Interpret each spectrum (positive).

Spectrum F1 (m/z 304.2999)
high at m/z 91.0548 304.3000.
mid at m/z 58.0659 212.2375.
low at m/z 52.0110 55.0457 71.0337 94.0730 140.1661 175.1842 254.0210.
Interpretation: Tentatively Benzododecinium, CCCCCCCCCCCC[N+](C)(C)Cc1ccccc1 or a related isomer (C21H38N, [M]+). Likely class: Benzene and substituted derivatives. tR 6.0 min.
Candidates for C21H38N [M]+, with the chance of each: 0.69 Benzododecinium, CCCCCCCCCCCC[N+](C)(C)Cc1ccccc1; 0.31 something else
Peak assignments: 58.0659: C3H8N+; 91.0548: C7H7+; 212.2375: C14H30N+; 304.3000: C21H38N+ precursor

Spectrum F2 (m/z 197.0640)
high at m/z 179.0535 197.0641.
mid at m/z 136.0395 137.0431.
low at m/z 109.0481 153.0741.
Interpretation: Ion formula C9H10NO4+; adduct and structure open. What was isolated is the M+1 isotope of that ion. tR 1.4 min.

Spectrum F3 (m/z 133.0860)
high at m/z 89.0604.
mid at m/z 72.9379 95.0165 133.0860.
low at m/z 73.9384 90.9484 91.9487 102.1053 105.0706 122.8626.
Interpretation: Ion C6H13O3+, likely [M+H]+ of C6H12O3; structure open. tR 1.5 min.
Candidates, with the chance of each: 0.48 Paraldehyde, CC1OC(C)OC(C)O1 as [M+H]+; 0.12 9-Crown-3, C1COCCOCCO1 as [M+H]+; 0.07 Triethylene glycol, OCCOCCOCCO as [M+H-H2O]+; 0.33 something else
Peak assignments: 89.0604: C4H9O2+; 133.0860: C6H13O3+ precursor

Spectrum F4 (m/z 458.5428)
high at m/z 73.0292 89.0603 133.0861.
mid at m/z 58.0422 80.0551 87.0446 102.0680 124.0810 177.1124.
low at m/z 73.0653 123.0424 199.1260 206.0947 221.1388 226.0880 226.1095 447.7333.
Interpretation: Small ions: 133.0861 C6H13O3+, 89.0603 C4H9O2+, 87.0446 C4H7O2+, 73.0292 C3H5O2+. tR 4.1 min.

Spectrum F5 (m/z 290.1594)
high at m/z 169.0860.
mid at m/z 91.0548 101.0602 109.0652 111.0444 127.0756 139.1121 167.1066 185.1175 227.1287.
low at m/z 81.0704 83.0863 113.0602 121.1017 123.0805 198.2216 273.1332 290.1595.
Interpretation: Ion C13H24NO6+, likely [M+NH4]+ of C13H20O6; structure open. tR 5.8 min.
Candidates for C13H20O6 [M+NH4]+, with the chance of each: 0.05 6,8-dioxotridecanedioic acid, O=C(O)CCCCC(=O)CC(=O)CCCCC(=O)O; 0.03 CCC1CC(=O)OC(C)CC(=O)OC(C)CC(=O)O1; 0.03 CC(C)(CC(=O)CC(=O)CC(C)(C)C(=O)O)C(=O)O (in silico); 0.89 something else
Peak assignments: 81.0704: C6H9+; 83.0863: C6H11+; 91.0548: C7H7+; 101.0602: C5H9O2+; 109.0652: C7H9O+; 111.0444: C6H7O2+; 113.0602: C6H9O2+; 121.1017: C9H13+; 127.0756: C7H11O2+; 139.1121: C9H15O+; 167.1066: C10H15O2+; 169.0860: C9H13O3+; 185.1175: C10H17O3+; 227.1287: C12H19O4+; 273.1332: C13H21O6+; 290.1595: C13H24NO6+ precursor

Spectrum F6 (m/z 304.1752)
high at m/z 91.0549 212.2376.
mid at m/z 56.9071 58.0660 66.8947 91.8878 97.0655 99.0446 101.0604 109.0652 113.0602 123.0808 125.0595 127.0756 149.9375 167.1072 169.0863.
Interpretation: Best ion formula, uncertain: C14H26NO6+. tR 7.5 min.
Peak assignments: 58.0660: C3H8N+; 91.0549: C7H7+; 97.0655: C6H9O+; 99.0446: C5H7O2+; 101.0604: C5H9O2+; 109.0652: C7H9O+; 113.0602: C6H9O2+; 125.0595: C7H9O2+; 127.0756: C7H11O2+; 167.1072: C10H15O2+; 169.0863: C9H13O3+

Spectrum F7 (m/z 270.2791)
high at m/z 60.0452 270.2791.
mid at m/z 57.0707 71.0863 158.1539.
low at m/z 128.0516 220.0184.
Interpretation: Ion C17H36NO+, likely [M+H]+ of C17H35NO; structure open. tR 7.7 min.
Candidates for C17H35NO [M+H]+, with the chance of each: 0.27 N,N-bis(2-ethylhexyl)formamide, CCCCC(CC)CN(C=O)CC(CC)CCCC; 0.06 N,N-dioctylformamide, CCCCCCCCN(C=O)CCCCCCCC; 0.04 N-octylnonanamide, CCCCCCCCNC(=O)CCCCCCCC; 0.63 something else
Peak assignments: 57.0707: C4H9+; 60.0452: C2H6NO+; 71.0863: C5H11+; 158.1539: C9H20NO+; 270.2791: C17H36NO+ precursor

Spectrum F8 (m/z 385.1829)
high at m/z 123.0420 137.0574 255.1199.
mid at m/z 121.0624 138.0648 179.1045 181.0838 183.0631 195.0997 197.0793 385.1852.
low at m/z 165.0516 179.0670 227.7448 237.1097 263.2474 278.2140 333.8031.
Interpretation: Best ion formula, uncertain: C17H30NaO8+. tR 4.3 min.
Peak assignments: 121.0624: C6H10NaO+; 123.0420: C5H8NaO2+; 137.0574: C6H10NaO2+; 179.1045: C9H16NaO2+; 181.0838: C8H14NaO3+; 183.0631: C7H12NaO4+; 195.0997: C9H16NaO3+; 197.0793: C8H14NaO4+; 237.1097: C11H18NaO4+; 385.1852: C17H30NaO8+ precursor

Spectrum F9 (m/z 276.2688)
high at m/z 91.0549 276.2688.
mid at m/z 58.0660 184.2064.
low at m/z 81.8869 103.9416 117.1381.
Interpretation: Likely Benzyl-dimethyl-decylammonium, CCCCCCCCCC[N+](C)(C)Cc1ccccc1 or a close isomer (C19H34N, [M]+). Likely class: Benzene and substituted derivatives. tR 5.4 min.
Candidates for C19H34N [M]+, with the chance of each: 0.76 Benzyl-dimethyl-decylammonium, CCCCCCCCCC[N+](C)(C)Cc1ccccc1; 0.24 something else
Peak assignments: 58.0660: C3H8N+; 91.0549: C7H7+; 184.2064: C12H26N+; 276.2688: C19H34N+ precursor

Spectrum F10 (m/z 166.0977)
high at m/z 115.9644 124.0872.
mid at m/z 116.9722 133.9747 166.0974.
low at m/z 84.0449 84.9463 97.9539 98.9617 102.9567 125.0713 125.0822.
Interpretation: Best ion formula, uncertain: C8H12N3O+. The call may need more than this one scan. tR 8.2 min.
Peak assignments: 84.0449: C4H6NO+; 124.0872: C6H10N3+; 125.0713: C6H9N2O+; 166.0974: C8H12N3O+ precursor

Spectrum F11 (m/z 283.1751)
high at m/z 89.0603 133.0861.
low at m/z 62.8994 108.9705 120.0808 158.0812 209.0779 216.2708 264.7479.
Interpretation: [M+H]+ of C12H26O7; best candidate, uncertain: Hexaethylene glycol, OCCOCCOCCOCCOCCOCCO. Likely class: Organooxygen compounds. tR 2.2 min.
Candidates for C12H26O7 [M+H]+, with the chance of each: 0.64 Hexaethylene glycol, OCCOCCOCCOCCOCCOCCO; 0.36 something else
Peak assignments: 89.0603: C4H9O2+; 133.0861: C6H13O3+

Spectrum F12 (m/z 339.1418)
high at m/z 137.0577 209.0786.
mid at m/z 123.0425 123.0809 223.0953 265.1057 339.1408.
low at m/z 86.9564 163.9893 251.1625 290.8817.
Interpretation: Ion C15H24NaO7+, likely [M+Na]+ of C15H24O7; structure open. tR 11.9 min.
Peak assignments: 123.0425: C5H8NaO2+; 137.0577: C6H10NaO2+; 209.0786: C9H14NaO4+; 223.0953: C10H16NaO4+; 251.1625: C13H24NaO3+; 265.1057: C12H18NaO5+; 339.1408: C15H24NaO7+ precursor

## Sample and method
Organism or sample type: Homo sapiens
Instrument: Q Exactive
Preparation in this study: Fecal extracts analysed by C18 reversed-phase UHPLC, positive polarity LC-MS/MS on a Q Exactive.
Time: day 01
Method: C18 RP-UHPLC, positive LC-MS/MS, Q Exactive
Material: feces
Title: SEED - Hyperbaric Follow-Up Nov 2020
Accession: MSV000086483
